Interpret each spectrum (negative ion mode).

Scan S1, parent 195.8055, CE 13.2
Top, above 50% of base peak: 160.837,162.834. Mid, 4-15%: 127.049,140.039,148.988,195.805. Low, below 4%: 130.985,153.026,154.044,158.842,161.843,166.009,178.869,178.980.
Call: Reads as inorganic or metal-containing ion. Estimated probability 0.80. tR 4.1 min.

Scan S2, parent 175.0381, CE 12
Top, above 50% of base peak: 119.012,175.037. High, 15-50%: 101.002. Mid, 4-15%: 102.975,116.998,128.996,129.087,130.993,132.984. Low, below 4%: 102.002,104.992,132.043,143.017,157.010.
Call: Probably not a sample metabolite as such: calcium adduct ion, CaC4H11N2O3-. A better scan would help confirm this. Estimated probability 0.78. tR 4.7 min.

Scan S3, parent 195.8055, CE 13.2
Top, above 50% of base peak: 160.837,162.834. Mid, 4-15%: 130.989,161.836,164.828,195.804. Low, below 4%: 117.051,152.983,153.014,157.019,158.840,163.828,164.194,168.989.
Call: Reads as inorganic or metal-containing ion. Estimated probability 0.80. tR 3.4 min.

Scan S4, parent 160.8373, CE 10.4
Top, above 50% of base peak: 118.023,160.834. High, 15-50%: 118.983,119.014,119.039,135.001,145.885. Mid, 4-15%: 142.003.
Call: Reads as inorganic or metal-containing ion. A better scan would help confirm this. Estimated probability 0.57. tR 4.1 min.

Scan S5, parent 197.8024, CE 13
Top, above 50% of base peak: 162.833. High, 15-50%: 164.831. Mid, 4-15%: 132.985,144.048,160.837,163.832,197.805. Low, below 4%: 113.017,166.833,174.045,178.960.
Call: Reads as inorganic or metal-containing ion. Estimated probability 0.80. tR 4.4 min.

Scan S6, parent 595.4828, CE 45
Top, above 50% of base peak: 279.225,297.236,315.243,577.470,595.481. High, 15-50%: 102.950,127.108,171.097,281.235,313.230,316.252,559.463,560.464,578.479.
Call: Possibly a dimer of the ion at 297.236. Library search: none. No confident formula. Losses from the precursor: H2O to 577.470, 2 H2O to 559.463. tR 4.0 min.

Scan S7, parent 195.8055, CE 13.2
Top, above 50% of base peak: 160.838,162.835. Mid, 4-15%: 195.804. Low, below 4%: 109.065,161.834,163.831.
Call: Reads as inorganic or metal-containing ion. Estimated probability 0.80. tR 5.4 min.

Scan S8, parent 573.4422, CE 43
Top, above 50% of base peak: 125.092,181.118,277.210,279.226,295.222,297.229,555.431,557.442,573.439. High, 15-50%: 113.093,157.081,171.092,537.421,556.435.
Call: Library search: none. No confident formula. Losses from the precursor: H2O to 555.431, 2 H2O to 537.421. tR 3.1 min.

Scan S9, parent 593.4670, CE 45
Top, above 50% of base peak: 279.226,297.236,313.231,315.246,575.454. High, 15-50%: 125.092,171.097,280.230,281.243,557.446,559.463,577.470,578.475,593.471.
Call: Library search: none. No confident formula. Losses from the precursor: H2O to 575.454, 2 H2O to 557.446. tR 3.0 min.

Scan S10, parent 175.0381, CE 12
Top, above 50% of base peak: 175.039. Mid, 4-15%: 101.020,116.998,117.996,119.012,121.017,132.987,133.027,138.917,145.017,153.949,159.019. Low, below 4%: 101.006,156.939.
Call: Best ion formula, uncertain: C10H7O3-. A better scan would help confirm this. tR 3.4 min.

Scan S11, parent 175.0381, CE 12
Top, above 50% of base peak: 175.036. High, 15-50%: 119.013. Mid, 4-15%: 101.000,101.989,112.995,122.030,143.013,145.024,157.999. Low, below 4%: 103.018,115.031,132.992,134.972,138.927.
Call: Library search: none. Tentative formulas, best first: C10H7O3- (score 0.92, explains 30%). Losses from the precursor: CH4O to 143.013. tR 3.7 min.

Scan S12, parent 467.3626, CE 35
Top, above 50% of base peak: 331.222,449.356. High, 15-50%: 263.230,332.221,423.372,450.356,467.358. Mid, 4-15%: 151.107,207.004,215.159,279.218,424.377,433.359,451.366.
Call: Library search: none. No confident formula. Losses from the precursor: CO2 to 423.372. Low-mass fragments fit 151.107 C5H15N2O3-. tR 3.5 min.

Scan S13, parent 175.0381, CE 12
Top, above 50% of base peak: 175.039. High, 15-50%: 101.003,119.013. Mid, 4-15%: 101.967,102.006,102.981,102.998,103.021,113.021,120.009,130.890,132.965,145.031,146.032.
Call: Probably not a sample metabolite as such: calcium adduct ion, CaC4H11N2O3-. A better scan would help confirm this. Estimated probability 0.79. tR 5.4 min.

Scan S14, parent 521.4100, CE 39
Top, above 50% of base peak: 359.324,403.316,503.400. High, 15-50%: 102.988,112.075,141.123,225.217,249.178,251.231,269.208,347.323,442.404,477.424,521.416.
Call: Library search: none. No confident formula. Losses from the precursor: H2O to 503.400. tR 3.6 min.

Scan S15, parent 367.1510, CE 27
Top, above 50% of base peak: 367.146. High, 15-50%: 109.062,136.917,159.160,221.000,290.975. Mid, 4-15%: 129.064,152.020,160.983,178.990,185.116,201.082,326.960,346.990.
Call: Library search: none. No confident formula. Low-mass fragments fit 159.160 C7H19N4-. tR 3.3 min.

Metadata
Organism or sample type: Homo sapiens
Instrument: Agilent 6550 QTOF
Material: follicular fluid
Method: HILIC negative mode
Sample: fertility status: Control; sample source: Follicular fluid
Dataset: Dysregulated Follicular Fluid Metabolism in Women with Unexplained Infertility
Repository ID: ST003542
